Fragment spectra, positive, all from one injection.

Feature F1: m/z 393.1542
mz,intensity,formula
74.097,346,
157.101,347,C12H13+
159.080,280,C11H11O+
163.076,260,C10H11O2+
171.117,298,C13H15+
173.097,397,C12H13O+
175.075,291,C11H11O2+
177.092,259,C11H13O2+
183.117,259,C14H15+
185.096,377,C13H13O+
187.112,260,C13H15O+
189.092,299,
199.112,490,C14H15O+
201.091,326,C13H13O2+
213.092,439,C14H13O2+
215.107,317,C14H15O2+
218.021,325,C11H6O5+•
227.107,593,C15H15O2+
229.123,322,C15H17O2+
241.084,316,
241.122,467,C16H17O2+
243.101,300,
245.117,266,C15H17O3+
255.102,446,C16H15O3+
255.138,266,C17H19O2+
259.098,273,
269.118,558,C17H17O3+
273.113,348,C16H17O4+
283.097,305,C17H15O4+
287.129,469,C17H19O4+
297.111,361,
301.110,317,
315.124,393,C18H19O5+ (loss of C2H6O3)
333.135,370,
361.130,362,C19H21O7+ (loss of CH4O)
393.153,999,C20H25O8+ (precursor)
ID: Likely formula C20H24O8 ([M+H]+, ion C20H25O8+). RT 5.2 min.

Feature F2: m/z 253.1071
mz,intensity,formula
91.055,157,C7H7+
93.070,203,C7H9+
95.050,102,C6H7O+
105.070,526,C8H9+
107.086,214,C8H11+
109.065,151,C7H9O+
119.086,518,C9H11+
121.065,130,C8H9O+
121.102,183,C9H13+
123.081,291,C8H11O+
133.065,522,C9H9O+
133.101,178,C10H13+
135.081,236,C9H11O+
137.060,128,C8H9O2+
137.096,150,C9H13O+
147.081,589,C10H11O+
147.117,139,C11H15+
149.096,248,C10H13O+
151.075,578,C9H11O2+
161.059,321,C10H9O2+ (loss of C3H8O3)
161.096,198,C11H13O+ (loss of C2H4O4)
165.056,120,C9H9O3+ (loss of C4H8O2)
165.091,611,C10H13O2+ (loss of C3H4O3)
175.076,517,C11H11O2+ (loss of C2H6O3)
175.112,166,C12H15O+ (loss of CH2O4)
177.091,123,C11H13O2+ (loss of C2H4O3)
179.070,879,C10H11O3+ (loss of C3H6O2)
179.106,218,C11H15O2+ (loss of C2H2O3)
193.051,153,
193.085,999,
193.123,99,
207.100,210,
207.136,111,
221.082,287,C12H13O4+ (loss of CH4O)
225.111,548,
253.104,163,
ID: Composition C13H17O5+; not identified further. RT 5.2 min.

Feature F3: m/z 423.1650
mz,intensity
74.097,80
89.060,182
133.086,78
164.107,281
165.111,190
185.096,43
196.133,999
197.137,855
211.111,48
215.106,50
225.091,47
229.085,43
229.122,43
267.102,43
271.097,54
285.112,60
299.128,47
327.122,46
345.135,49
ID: Ion formula probably C21H27O9+. This scan alone may not settle the call. Much of the strong signal is not assigned to this ion. RT 4.9 min.

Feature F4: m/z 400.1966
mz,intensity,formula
57.071,78,C4H9+
74.097,999,
204.175,209,C14H22N+
217.086,41,C13H13O3+
305.139,63,C17H21O5+ (loss of C2H9NO3)
ID: Ion formula probably C19H30NO8+. RT 5.4 min.

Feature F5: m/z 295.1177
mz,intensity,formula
105.070,294,C8H9+
107.086,241,C8H11+
109.065,211,C7H9O+
119.086,387,C9H11+
131.086,210,C10H11+
133.065,350,C9H9O+
133.101,326,C10H13+
135.081,244,C9H11O+
143.085,247,C11H11+
145.101,295,C11H13+
147.081,647,C10H11O+
157.101,258,C12H13+
161.059,415,C10H9O2+
161.096,527,C11H13O+
163.075,284,C10H11O2+
165.091,240,C10H13O2+
173.096,309,C12H13O+
175.076,777,C11H11O2+
175.112,375,C12H15O+
189.091,811,C12H13O2+
189.127,265,C13H17O+
191.107,254,C12H15O2+
193.085,302,
203.069,438,
203.106,452,C13H15O2+ (loss of C2H4O4)
207.100,322,
217.086,747,C13H13O3+ (loss of C2H6O3)
217.122,435,C14H17O2+ (loss of CH2O4)
217.797,214,
221.079,364,
231.102,233,C14H15O3+ (loss of CH2O2 + H2O)
235.096,625,
249.112,221,
263.094,284,
263.164,999,
295.118,406,C15H19O6+ (precursor)
ID: Likely formula C15H18O6 ([M+H]+, ion C15H19O6+). RT 5.1 min.

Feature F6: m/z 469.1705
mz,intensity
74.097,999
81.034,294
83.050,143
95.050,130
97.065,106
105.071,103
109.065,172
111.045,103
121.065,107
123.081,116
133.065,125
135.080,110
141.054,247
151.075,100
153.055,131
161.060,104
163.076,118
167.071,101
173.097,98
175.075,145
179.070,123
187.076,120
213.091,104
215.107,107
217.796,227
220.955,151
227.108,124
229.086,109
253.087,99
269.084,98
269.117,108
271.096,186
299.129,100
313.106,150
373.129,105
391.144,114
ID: Fragments with one fitting formula: 167.071 C9H11O3+, 153.055 C8H9O3+, 141.054 C7H9O3+, 135.080 C9H11O+, 123.081 C8H11O+, 121.065 C8H9O+, 111.045 C6H7O2+, 109.065 C7H9O+, 105.071 C8H9+, 97.065 C6H9O+, 83.050 C5H7O+, 81.034 C5H5O+, 74.097 C4H12N+. No confident formula. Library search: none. RT 4.9 min.

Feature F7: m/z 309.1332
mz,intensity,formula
119.086,399,C9H11+
131.086,295,C10H11+
133.101,309,C10H13+
135.081,272,C9H11O+
143.085,360,C11H11+
145.101,389,C11H13+
147.080,369,C10H11O+
151.095,364,
157.101,403,C12H13+
159.081,349,C11H11O+
159.117,315,C12H15+
161.060,326,C10H9O2+
161.096,608,C11H13O+
171.081,286,C12H11O+
173.096,270,C12H13O+
175.075,596,C11H11O2+
175.112,427,C12H15O+
185.097,394,C13H13O+
187.111,272,C13H15O+
189.055,422,C11H9O3+
189.091,896,C12H13O2+
202.998,780,
203.070,427,C12H11O3+
203.106,698,C13H15O2+
207.100,304,
217.086,552,C13H13O3+ (loss of C3H8O3)
217.122,307,C14H17O2+ (loss of C2H4O4)
231.065,297,C13H11O4+ (loss of C3H10O2)
231.100,717,
235.094,273,
249.072,274,
249.112,584,C14H17O4+ (loss of C2H4O2)
259.117,999,C12H19O6+ (loss of C4H2)
263.128,300,C15H19O4+ (loss of CH2O2)
291.122,274,C16H19O5+ (loss of H2O)
309.134,358,C16H21O6+ (precursor)
ID: Likely formula C16H20O6 ([M+H]+, ion C16H21O6+). RT 5.0 min.

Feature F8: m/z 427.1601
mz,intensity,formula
74.097,999,
83.050,219,C5H7O+
99.045,178,C5H7O2+
105.071,163,C8H9+
109.065,157,C7H9O+
111.045,171,C6H7O2+
119.086,153,C9H11+
127.040,147,C6H7O3+
137.060,164,C8H9O2+
151.076,169,C9H11O2+
157.102,217,C12H13+
161.060,143,C10H9O2+
173.096,180,C12H13O+
175.076,181,C11H11O2+
177.092,180,C11H13O2+
187.076,203,C12H11O2+
187.112,161,C13H15O+
189.091,174,C12H13O2+
199.076,155,C13H11O2+
199.112,153,C14H15O+
201.092,249,C13H13O2+
203.107,159,C13H15O2+
215.071,161,C13H11O3+
215.107,177,C14H15O2+
217.086,207,C13H13O3+
227.108,144,C15H15O2+
229.087,184,C14H13O3+
243.102,202,C15H15O3+
257.082,164,
257.117,161,
271.098,159,
285.112,150,C17H17O4+
289.109,243,
317.102,208,C17H17O6+
331.118,210,C18H19O6+ (loss of C2H8O4)
349.129,169,C18H21O7+ (loss of C2H6O3)
ID: Ion formula probably C20H27O10+. This scan alone may not settle the call. RT 5.2 min.

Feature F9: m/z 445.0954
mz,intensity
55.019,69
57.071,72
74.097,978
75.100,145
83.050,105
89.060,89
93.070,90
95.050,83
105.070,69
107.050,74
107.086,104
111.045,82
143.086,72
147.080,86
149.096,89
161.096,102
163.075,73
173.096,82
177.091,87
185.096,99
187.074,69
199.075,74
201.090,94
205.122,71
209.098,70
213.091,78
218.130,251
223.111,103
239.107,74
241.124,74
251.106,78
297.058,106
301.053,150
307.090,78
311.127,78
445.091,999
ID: Fragments with one fitting formula: 173.096 C12H13O+, 107.086 C8H11+, 107.050 C7H7O+, 105.070 C8H9+, 95.050 C6H7O+, 93.070 C7H9+, 89.060 C4H9O2+, 83.050 C5H7O+. No confident formula. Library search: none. RT 5.1 min.

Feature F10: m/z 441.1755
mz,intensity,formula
74.097,999,
83.050,127,C5H7O+
109.065,156,C7H9O+
111.044,123,C6H7O2+
123.045,134,C7H7O2+
135.081,144,C9H11O+
141.055,137,C7H9O3+
147.080,121,C10H11O+
151.076,120,C9H11O2+
153.055,127,C8H9O3+
165.055,119,C9H9O3+
173.097,135,C12H13O+
175.075,123,C11H11O2+
185.096,119,C13H13O+
189.091,156,C12H13O2+
197.096,139,C14H13O+
199.112,164,C14H15O+
201.091,132,C13H13O2+
203.071,155,C12H11O3+
213.091,125,C14H13O2+
215.107,143,C14H15O2+
217.086,124,C13H13O3+
225.128,119,C16H17O+
229.087,132,C14H13O3+
231.102,124,C14H15O3+
239.108,118,C16H15O2+
243.065,139,
243.102,180,C15H15O3+
257.117,140,
271.096,123,
271.133,120,C17H19O3+
285.112,210,
299.129,138,C18H19O4+
345.134,153,C19H21O6+ (loss of C2H8O4)
363.144,140,C19H23O7+ (loss of C2H6O3)
391.142,141,
ID: Likely formula C21H28O10 ([M+H]+, ion C21H29O10+). This scan alone may not settle the call. RT 5.3 min.

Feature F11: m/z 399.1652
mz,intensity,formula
69.034,190,C4H5O+
74.097,999,
107.086,242,C8H11+
109.066,293,C7H9O+
121.065,216,C8H9O+
123.081,187,C8H11O+
135.081,295,C9H11O+
157.101,254,C12H13+
159.081,233,C11H11O+
159.117,224,C12H15+
161.059,200,C10H9O2+
163.076,206,C10H11O2+
173.096,260,C12H13O+
175.075,190,C11H11O2+
177.055,187,C10H9O3+
177.127,199,C12H17O+
185.096,192,C13H13O+
187.075,250,C12H11O2+
191.070,230,C11H11O3+
199.111,192,C14H15O+
201.091,370,C13H13O2+
203.106,198,C13H15O2+
215.070,193,C13H11O3+
215.107,253,C14H15O2+
217.085,205,
218.219,275,
219.065,211,C12H11O4+
219.101,204,C13H15O3+
229.085,306,
233.081,210,C13H13O4+
243.065,192,
243.101,300,
247.097,254,C14H15O4+
261.076,194,
261.113,288,C15H17O4+
289.107,249,C16H17O5+
ID: Ion formula probably C19H27O9+. Another ion of the same compound would help confirm this. RT 5.2 min.

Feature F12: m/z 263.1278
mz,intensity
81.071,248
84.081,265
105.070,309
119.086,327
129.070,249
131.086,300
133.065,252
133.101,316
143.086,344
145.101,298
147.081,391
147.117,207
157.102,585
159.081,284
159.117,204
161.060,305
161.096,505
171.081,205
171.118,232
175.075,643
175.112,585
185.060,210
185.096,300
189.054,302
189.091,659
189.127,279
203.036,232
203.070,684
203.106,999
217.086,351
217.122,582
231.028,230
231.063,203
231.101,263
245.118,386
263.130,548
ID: Precursor loses H2O to 245.118, CH2O2 to 217.122, C2H6O to 217.086, C2H4O2 to 203.106. Fragments with one fitting formula: 171.118 C13H15+, 161.096 C11H13O+, 159.117 C12H15+, 157.102 C12H13+, 147.117 C11H15+, 145.101 C11H13+, 143.086 C11H11+, 133.101 C10H13+, 131.086 C10H11+, 129.070 C10H9+, 119.086 C9H11+, 105.070 C8H9+. No confident formula. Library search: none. RT 4.9 min.

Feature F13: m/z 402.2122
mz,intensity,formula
57.071,94,C4H9+
74.097,999,
107.050,102,C7H7O+
149.096,83,C10H13O+
307.118,40,C16H19O6+ (loss of C3H13NO2)
ID: Ion formula probably C19H32NO8+. RT 5.5 min.

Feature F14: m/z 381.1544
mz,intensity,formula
74.097,334,
119.086,260,C9H11+
135.080,280,C9H11O+
145.101,285,C11H13+
157.101,270,C12H13+
159.081,300,C11H11O+
161.096,340,C11H13O+
171.117,276,C13H15+
173.096,486,C12H13O+
175.075,330,C11H11O2+
185.097,303,C13H13O+
187.076,340,C12H11O2+
187.112,405,C13H15O+
189.091,288,C12H13O2+
197.097,327,C14H13O+
201.091,442,C13H13O2+
203.106,362,C13H15O2+
215.106,521,C14H15O2+
217.085,258,C13H13O3+
219.102,273,C13H15O3+
225.092,266,
229.086,405,C14H13O3+
229.123,463,C15H17O2+
239.107,267,C16H15O2+
243.065,267,
243.102,464,C15H15O3+
247.096,263,C14H15O4+
257.117,517,C16H17O3+
261.113,367,C15H17O4+
271.097,363,C16H15O4+
275.092,257,C15H15O5+
275.128,383,C16H19O4+
285.112,410,
289.108,280,C16H17O5+ (loss of C3H8O3)
303.122,529,C17H19O5+ (loss of C2H6O3)
381.156,999,C19H25O8+ (precursor)
ID: Likely formula C19H24O8 ([M+H]+, ion C19H25O8+). RT 5.3 min.

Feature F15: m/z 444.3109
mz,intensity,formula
57.071,45,C4H9+
74.097,464,C4H12N+
93.070,19,C7H9+
110.097,32,C7H12N+
126.128,26,C8H16N+
135.081,49,C9H11O+
137.096,27,C9H13O+
163.076,28,C10H11O2+
195.101,69,C11H15O3+
232.170,66,C15H22NO+
264.196,171,C16H26NO2+
444.311,999,C27H42NO4+ (precursor)
ID: Ion formula probably C27H42NO4+. RT 5.2 min.

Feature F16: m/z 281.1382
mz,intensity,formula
97.065,203,C6H9O+
105.070,200,C8H9+
119.086,258,C9H11+
133.065,205,C9H9O+
133.101,217,C10H13+
135.080,155,C9H11O+
141.054,167,C7H9O3+
147.080,242,C10H11O+
147.117,155,C11H15+
149.096,143,C10H13O+
151.076,148,C9H11O2+
157.101,165,C12H13+
161.060,368,C10H9O2+
161.096,351,C11H13O+
167.070,148,C9H11O3+
171.065,423,C8H11O4+
175.076,298,C11H11O2+
175.111,339,C12H15O+
177.091,144,C11H13O2+
179.070,158,C10H11O3+
179.107,139,C11H15O2+
189.054,157,
189.090,310,C12H13O2+ (loss of C3H8O3)
193.085,223,
203.071,179,C12H11O3+ (loss of C3H10O2)
203.106,652,C13H15O2+ (loss of C2H6O3)
207.067,142,
207.101,999,C12H15O3+ (loss of C3H6O2)
217.122,145,C14H17O2+ (loss of CH2O2 + H2O)
221.080,314,
221.116,507,
231.102,305,C14H15O3+ (loss of CH6O2)
235.132,167,
249.112,323,C14H17O4+ (loss of CH4O)
263.128,159,C15H19O4+ (loss of H2O)
281.139,621,C15H21O5+ (precursor)
ID: Likely formula C15H20O5 ([M+H]+, ion C15H21O5+). RT 5.4 min.

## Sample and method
Source given for the study: environmental samples
Mass spectrometer: Q Exactive HF
Preparation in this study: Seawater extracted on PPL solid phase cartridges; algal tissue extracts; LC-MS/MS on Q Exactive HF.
Sample metadata: material: seawater dissolved organic matter; extract: PPL solid phase extraction; setting: kelp forest site 1; water position: Mid_water
Title: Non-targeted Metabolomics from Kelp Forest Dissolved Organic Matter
